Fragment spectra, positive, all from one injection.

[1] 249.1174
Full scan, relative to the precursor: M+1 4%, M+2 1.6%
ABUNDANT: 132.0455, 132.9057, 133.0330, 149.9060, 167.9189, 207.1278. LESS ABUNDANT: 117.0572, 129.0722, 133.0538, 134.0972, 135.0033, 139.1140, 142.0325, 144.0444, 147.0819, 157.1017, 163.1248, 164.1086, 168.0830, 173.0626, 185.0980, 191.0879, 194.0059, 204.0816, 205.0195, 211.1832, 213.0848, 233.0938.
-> Low-mass fragments fit 157.1017 C12H13+, 134.0972 C9H12N+. tR 2.6 min. CE 15.

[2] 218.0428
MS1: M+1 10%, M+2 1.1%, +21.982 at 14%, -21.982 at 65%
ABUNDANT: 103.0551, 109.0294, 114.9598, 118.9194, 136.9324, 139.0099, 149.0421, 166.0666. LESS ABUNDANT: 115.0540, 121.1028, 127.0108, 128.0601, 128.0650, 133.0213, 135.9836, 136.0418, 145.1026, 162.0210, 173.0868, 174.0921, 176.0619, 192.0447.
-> Best ion formula, uncertain: C9H9NNaO4+. Another ion of the same compound would help confirm this. Much of the strong signal is not assigned to this ion. tR 3.0 min. CE 15.

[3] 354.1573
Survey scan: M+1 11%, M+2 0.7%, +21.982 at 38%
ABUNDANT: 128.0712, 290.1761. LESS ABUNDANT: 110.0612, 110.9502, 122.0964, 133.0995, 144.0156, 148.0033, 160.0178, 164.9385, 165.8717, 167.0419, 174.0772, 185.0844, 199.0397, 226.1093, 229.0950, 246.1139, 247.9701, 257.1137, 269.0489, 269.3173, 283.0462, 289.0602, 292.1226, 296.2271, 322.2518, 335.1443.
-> Low-mass fragments fit 122.0964 C8H12N+, 110.0612 C6H8NO+. tR 3.7 min. CE 15.

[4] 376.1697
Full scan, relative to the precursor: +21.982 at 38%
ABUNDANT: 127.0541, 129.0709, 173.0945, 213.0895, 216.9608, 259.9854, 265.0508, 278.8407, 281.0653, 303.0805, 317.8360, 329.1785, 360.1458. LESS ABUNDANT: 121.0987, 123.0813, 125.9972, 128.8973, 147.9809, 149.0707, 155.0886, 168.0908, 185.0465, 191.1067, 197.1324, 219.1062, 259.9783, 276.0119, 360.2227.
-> Low-mass fragments fit 129.0709 C10H9+. tR 4.1 min. CE 15.

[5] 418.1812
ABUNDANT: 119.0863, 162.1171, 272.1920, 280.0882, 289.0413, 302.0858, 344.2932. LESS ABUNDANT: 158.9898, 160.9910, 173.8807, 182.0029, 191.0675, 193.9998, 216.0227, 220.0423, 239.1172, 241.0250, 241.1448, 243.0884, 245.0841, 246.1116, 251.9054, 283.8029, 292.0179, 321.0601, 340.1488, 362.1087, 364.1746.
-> Low-mass fragments fit 119.0863 C9H11+. The spectrum may be mixed. tR 4.4 min. CE 15.

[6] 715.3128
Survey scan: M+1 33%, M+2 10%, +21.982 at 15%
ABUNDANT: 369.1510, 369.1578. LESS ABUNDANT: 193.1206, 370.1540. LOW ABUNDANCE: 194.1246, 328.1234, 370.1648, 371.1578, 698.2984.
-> Best ion formula, uncertain: C32H53NNaO13S+. The selected precursor is its M+1 isotope peak. (p = 0.70). tR 4.6 min. CE 15.

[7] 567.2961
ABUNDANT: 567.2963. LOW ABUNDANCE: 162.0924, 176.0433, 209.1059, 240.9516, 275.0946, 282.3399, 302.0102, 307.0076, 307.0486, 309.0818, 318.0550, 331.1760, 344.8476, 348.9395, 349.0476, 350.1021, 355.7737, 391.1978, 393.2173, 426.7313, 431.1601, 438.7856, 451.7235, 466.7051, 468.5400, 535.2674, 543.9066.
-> Reads as multiply charged ion. Another ion of the same compound would help confirm this. (p = 0.90) The spectrum may be mixed. tR 5.4 min. CE 15.

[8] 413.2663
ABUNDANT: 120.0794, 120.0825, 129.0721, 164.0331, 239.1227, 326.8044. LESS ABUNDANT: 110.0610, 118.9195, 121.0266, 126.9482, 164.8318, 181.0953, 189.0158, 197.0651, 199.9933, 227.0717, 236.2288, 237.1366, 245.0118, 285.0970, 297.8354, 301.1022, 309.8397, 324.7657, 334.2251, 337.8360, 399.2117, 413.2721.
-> Low-mass fragments fit 110.0610 C6H8NO+. The spectrum may be mixed. tR 5.4 min. CE 15.

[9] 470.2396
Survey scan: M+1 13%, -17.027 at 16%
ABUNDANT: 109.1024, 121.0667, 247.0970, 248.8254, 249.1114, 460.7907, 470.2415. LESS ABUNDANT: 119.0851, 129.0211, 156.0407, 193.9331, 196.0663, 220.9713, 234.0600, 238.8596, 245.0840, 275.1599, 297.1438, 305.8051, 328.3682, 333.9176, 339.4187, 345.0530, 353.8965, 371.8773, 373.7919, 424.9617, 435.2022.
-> Mass differences fit H2O + NH3 to 435.2022. Low-mass fragments fit 109.1024 C8H13+. tR 5.6 min. CE 15.

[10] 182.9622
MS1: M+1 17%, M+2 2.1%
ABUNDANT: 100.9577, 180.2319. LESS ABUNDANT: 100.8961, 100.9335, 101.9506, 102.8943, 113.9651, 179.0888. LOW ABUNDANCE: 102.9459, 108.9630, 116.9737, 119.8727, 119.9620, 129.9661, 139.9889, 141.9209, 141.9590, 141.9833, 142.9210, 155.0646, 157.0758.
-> Reads as inorganic or metal-containing ion. This scan alone may not settle the call. (p = 0.78). tR 13.5 min. CE 15.

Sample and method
Acquired on: Waters SYNAPT G2-S
